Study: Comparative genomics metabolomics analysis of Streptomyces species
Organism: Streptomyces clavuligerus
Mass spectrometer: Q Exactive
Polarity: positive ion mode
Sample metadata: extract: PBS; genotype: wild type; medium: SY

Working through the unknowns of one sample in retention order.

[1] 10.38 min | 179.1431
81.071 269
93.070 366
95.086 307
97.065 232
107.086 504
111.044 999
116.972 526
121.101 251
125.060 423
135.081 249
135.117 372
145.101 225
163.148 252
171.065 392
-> The ion is C12H19O+.
Peak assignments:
  81.071 = C6H9+
  93.070 = C7H9+
  95.086 = C7H11+
  97.065 = C6H9O+
  107.086 = C8H11+
  121.101 = C9H13+
  135.081 = C9H11O+
  135.117 = C10H15+
  145.101 = C11H13+

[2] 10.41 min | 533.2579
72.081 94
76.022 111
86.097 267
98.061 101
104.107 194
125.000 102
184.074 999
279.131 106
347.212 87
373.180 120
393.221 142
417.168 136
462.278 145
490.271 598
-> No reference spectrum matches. No formula scored well. Low-mass fragments fit 104.107 C5H14NO+, 98.061 C5H8NO+, 86.097 C5H12N+, 72.081 C4H10N+. Often a marker: 104.107 (choline); isomers are possible.

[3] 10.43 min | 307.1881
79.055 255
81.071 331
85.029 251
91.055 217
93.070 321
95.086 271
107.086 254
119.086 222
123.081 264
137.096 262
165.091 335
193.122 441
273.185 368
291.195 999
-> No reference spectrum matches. No formula scored well. Low-mass fragments fit 137.096 C9H13O+, 123.081 C8H11O+, 107.086 C8H11+, 95.086 C7H11+, 93.070 C7H9+, 91.055 C7H7+, 85.029 C4H5O2+, 81.071 C6H9+, 79.055 C6H7+. Often a marker: 91.055 (benzyl or tropylium); isomers are possible.

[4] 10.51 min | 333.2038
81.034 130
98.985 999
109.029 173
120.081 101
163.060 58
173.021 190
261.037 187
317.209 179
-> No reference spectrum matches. Ranked ion formulas (unconfirmed): C18H30NaO4+ (score 0.13, explains 70%). Low-mass fragments fit 163.060 C6H11O5+, 120.081 C8H10N+, 109.029 C6H5O2+, 81.034 C5H5O+.

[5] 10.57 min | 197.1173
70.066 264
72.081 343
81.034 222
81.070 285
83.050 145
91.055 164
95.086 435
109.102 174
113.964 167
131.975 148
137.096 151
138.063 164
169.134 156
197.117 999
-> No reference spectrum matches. No formula scored well. Precursor loses C2H4O2 to 137.096. Low-mass fragments fit 137.096 C9H13O+, 109.102 C8H13+, 95.086 C7H11+, 91.055 C7H7+, 83.050 C5H7O+, 81.070 C6H9+, 81.034 C5H5O+. Often a marker: 91.055 (benzyl or tropylium); isomers are possible.

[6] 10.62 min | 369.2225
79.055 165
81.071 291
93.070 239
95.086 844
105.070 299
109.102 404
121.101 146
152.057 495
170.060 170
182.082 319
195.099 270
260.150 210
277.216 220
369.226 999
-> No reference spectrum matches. No formula scored well. Low-mass fragments fit 121.101 C9H13+, 109.102 C8H13+, 105.070 C8H9+, 95.086 C7H11+, 93.070 C7H9+, 81.071 C6H9+.

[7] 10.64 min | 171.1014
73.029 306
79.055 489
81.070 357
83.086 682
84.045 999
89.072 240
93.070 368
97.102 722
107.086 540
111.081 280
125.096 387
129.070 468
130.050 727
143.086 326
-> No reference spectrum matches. No formula scored well. Precursor loses CH2O2 to 125.096, C2H4O2 to 111.081, CH2O2 + H2O to 107.086, C2H2O3 to 97.102. Low-mass fragments fit 125.096 C8H13O+, 111.081 C7H11O+, 107.086 C8H11+, 97.102 C7H13+, 93.070 C7H9+, 83.086 C6H11+, 81.070 C6H9+, 79.055 C6H7+.

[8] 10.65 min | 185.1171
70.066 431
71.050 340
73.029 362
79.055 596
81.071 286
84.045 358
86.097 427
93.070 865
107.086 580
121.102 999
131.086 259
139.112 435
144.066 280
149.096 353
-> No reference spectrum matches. No formula scored well. Precursor loses 2 H2O to 149.096, CH2O2 to 139.112, 3 H2O to 131.086, CH2O2 + H2O to 121.102. Low-mass fragments fit 139.112 C9H15O+, 121.102 C9H13+, 107.086 C8H11+, 93.070 C7H9+, 81.071 C6H9+, 79.055 C6H7+.

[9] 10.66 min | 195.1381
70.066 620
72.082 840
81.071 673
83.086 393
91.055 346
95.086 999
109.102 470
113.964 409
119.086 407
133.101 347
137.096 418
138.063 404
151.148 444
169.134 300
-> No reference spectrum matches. No formula scored well. Precursor loses CO2 to 151.148. Low-mass fragments fit 151.148 C11H19+, 137.096 C9H13O+, 133.101 C10H13+, 119.086 C9H11+, 109.102 C8H13+, 95.086 C7H11+, 91.055 C7H7+, 83.086 C6H11+, 81.071 C6H9+. Often a marker: 91.055 (benzyl or tropylium); isomers are possible.

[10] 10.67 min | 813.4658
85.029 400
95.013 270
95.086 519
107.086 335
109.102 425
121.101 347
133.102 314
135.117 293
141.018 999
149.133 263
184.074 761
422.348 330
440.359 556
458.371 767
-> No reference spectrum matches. No formula scored well. Low-mass fragments fit 149.133 C11H17+, 141.018 C6H5O4+, 135.117 C10H15+, 133.102 C10H13+, 121.101 C9H13+, 109.102 C8H13+, 107.086 C8H11+, 95.086 C7H11+, 95.013 C5H3O2+.

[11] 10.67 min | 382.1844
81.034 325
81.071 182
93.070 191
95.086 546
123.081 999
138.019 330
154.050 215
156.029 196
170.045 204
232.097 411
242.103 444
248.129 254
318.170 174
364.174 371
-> Ion C19H28NO7+, likely [M+H]+ of C19H27NO7; structure open.
Peak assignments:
  81.034 = C5H5O+
  81.071 = C6H9+
  93.070 = C7H9+
  95.086 = C7H11+
  123.081 = C8H11O+
  138.019 = C6H4NO3+
  154.050 = C7H8NO3+
  156.029 = C6H6NO4+
  170.045 = C7H8NO4+
  232.097 = C13H14NO3+
  242.103 = C11H16NO5+
  248.129 = C14H18NO3+
  318.170 = C18H24NO4+

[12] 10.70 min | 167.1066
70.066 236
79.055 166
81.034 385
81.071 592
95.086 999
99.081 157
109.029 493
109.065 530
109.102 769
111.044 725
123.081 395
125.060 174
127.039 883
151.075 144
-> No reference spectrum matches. No formula scored well. Precursor loses C3H6 to 125.060, C4H8 to 111.044. Low-mass fragments fit 125.060 C7H9O2+, 123.081 C8H11O+, 111.044 C6H7O2+, 109.102 C8H13+, 109.065 C7H9O+, 109.029 C6H5O2+, 99.081 C6H11O+, 95.086 C7H11+, 81.071 C6H9+, 81.034 C5H5O+, 79.055 C6H7+.

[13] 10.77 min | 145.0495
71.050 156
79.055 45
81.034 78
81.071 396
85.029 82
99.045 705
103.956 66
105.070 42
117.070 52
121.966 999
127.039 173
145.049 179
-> The ion is C6H9O4+.

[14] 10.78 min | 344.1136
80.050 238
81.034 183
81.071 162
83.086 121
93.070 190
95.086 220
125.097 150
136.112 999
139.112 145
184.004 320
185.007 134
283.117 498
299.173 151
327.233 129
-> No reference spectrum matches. Ranked ion formulas (unconfirmed): C13H23NNaO6S+ (score 0.11, explains 78%). Low-mass fragments fit 139.112 C9H15O+, 136.112 C9H14N+, 125.097 C8H13O+, 95.086 C7H11+, 93.070 C7H9+, 83.086 C6H11+, 81.071 C6H9+, 81.034 C5H5O+.

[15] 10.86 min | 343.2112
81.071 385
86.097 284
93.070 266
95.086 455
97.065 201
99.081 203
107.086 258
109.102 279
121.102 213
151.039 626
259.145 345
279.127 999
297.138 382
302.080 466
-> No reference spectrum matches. No formula scored well. Low-mass fragments fit 121.102 C9H13+, 109.102 C8H13+, 107.086 C8H11+, 99.081 C6H11O+, 97.065 C6H9O+, 95.086 C7H11+, 93.070 C7H9+, 86.097 C5H12N+, 81.071 C6H9+. Often a marker: 86.097 (leucine or isoleucine immonium); isomers are possible.

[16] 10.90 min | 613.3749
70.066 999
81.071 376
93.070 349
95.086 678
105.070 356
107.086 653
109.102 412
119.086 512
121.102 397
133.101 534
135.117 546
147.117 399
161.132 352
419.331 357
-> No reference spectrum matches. No formula scored well. Low-mass fragments fit 135.117 C10H15+, 133.101 C10H13+, 121.102 C9H13+, 119.086 C9H11+, 109.102 C8H13+, 107.086 C8H11+, 105.070 C8H9+, 95.086 C7H11+, 93.070 C7H9+, 81.071 C6H9+.

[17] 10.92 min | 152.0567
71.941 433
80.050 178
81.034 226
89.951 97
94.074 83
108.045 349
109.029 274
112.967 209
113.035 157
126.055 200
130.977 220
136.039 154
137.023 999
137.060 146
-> Ion formula probably C5H6N5O+. This spectrum alone may not be enough to confirm it. Some main peaks are unassigned, so the spectrum may be mixed.

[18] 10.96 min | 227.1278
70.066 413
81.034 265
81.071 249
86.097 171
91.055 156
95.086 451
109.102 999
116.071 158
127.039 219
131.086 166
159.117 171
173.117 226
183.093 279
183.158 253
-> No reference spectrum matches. No formula scored well. Precursor loses C5H8O4 to 95.086, C6H10O4 to 81.071. Low-mass fragments fit 173.117 C9H17O3+, 127.039 C6H7O3+, 109.102 C8H13+, 95.086 C7H11+, 91.055 C7H7+, 86.097 C5H12N+, 81.071 C6H9+, 81.034 C5H5O+. Often a marker: 91.055 (benzyl or tropylium), 86.097 (leucine or isoleucine immonium); isomers are possible.

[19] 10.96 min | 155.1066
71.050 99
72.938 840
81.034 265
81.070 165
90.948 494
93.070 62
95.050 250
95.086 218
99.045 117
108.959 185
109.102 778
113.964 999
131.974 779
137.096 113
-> Ion C9H15O2+, likely [M+H]+ of C9H14O2; structure open. Some main peaks are unassigned, so the spectrum may be mixed.

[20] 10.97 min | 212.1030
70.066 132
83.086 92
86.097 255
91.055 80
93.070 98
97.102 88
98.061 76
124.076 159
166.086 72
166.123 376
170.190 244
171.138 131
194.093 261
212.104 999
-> Ion formula probably C9H14N3O3+.
Peak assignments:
  70.066 = C4H8N+
  83.086 = C6H11+
  86.097 = C5H12N+
  91.055 = C7H7+
  93.070 = C7H9+
  97.102 = C7H13+
  98.061 = C5H8NO+
  124.076 = C7H10NO+
  194.093 = C9H12N3O2+
  212.104 = precursor

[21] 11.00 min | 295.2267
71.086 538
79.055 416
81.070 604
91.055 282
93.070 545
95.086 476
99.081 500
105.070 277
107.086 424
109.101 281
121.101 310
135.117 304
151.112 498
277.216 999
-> Ion C18H31O3+, likely [M+H]+ of C18H30O3; structure open. Class: Fatty Acyls.
Peak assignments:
  71.086 = C5H11+
  79.055 = C6H7+
  81.070 = C6H9+
  91.055 = C7H7+
  93.070 = C7H9+
  95.086 = C7H11+
  99.081 = C6H11O+
  105.070 = C8H9+
  107.086 = C8H11+
  109.101 = C8H13+
  121.101 = C9H13+
  135.117 = C10H15+
  151.112 = C10H15O+
  277.216 = C18H29O2+

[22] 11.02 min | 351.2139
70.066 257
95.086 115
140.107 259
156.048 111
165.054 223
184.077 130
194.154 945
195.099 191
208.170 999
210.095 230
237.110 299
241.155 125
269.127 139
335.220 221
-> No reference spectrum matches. No formula scored well. Low-mass fragments fit 140.107 C8H14NO+, 95.086 C7H11+.

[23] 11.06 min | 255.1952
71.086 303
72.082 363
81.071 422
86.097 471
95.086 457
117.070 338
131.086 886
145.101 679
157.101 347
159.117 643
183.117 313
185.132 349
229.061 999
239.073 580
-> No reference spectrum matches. No formula scored well. Low-mass fragments fit 95.086 C7H11+, 81.071 C6H9+.

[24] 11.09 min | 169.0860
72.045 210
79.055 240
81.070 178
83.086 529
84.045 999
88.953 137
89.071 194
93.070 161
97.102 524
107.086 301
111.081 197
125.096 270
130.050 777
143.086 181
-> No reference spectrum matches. No formula scored well. Precursor loses CO2 to 125.096, C3H2O3 to 83.086. Low-mass fragments fit 125.096 C8H13O+, 111.081 C7H11O+, 107.086 C8H11+, 97.102 C7H13+, 93.070 C7H9+, 89.071 C3H9N2O+, 83.086 C6H11+, 81.070 C6H9+, 79.055 C6H7+.

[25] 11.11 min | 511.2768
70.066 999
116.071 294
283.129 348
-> Ion C24H39N4O8+, likely [M+H]+ of C24H38N4O8; structure open. A better scan would help confirm this.
Peak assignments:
  70.066 = C4H8N+
  116.071 = C5H10NO2+
  283.129 = C13H19N2O5+

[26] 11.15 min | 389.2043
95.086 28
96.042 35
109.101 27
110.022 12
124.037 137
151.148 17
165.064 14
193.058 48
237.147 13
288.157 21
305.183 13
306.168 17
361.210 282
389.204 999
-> Ion formula probably C19H30N2NaO5+.
Peak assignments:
  95.086 = C7H11+
  96.042 = C3H7NNaO+
  109.101 = C8H13+
  110.022 = C3H5NNaO2+
  124.037 = C4H7NNaO2+
  151.148 = C11H19+
  165.064 = C6H10N2NaO2+
  193.058 = C7H10N2NaO3+
  237.147 = C12H22NaO3+
  288.157 = C15H23NNaO3+
  306.168 = C15H25NNaO4+
  361.210 = C18H30N2NaO4+
  389.204 = precursor

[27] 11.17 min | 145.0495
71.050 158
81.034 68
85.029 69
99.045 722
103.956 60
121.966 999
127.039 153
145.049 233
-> The ion is C6H9O4+.
Peak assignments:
  71.050 = C4H7O+
  81.034 = C5H5O+
  85.029 = C4H5O2+
  99.045 = C5H7O2+
  127.039 = C6H7O3+
  145.049 = precursor

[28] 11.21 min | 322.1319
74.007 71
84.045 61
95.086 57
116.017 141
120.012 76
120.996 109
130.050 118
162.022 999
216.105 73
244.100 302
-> Ion formula probably C13H24NO6S+.
Peak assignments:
  74.007 = C2H4NS+
  84.045 = C4H6NO+
  95.086 = C7H11+
  116.017 = C4H6NOS+
  120.012 = C3H6NO2S+
  120.996 = C3H5O3S+
  130.050 = C5H8NO3+
  162.022 = C5H8NO3S+
  216.105 = C10H18NO2S+
  244.100 = C11H18NO3S+

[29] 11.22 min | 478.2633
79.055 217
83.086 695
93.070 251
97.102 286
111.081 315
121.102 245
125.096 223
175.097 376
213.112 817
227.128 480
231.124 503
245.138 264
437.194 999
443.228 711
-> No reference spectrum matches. No formula scored well. Precursor loses H2O + NH3 to 443.228. Low-mass fragments fit 125.096 C8H13O+, 121.102 C9H13+, 111.081 C7H11O+, 97.102 C7H13+, 93.070 C7H9+, 79.055 C6H7+.
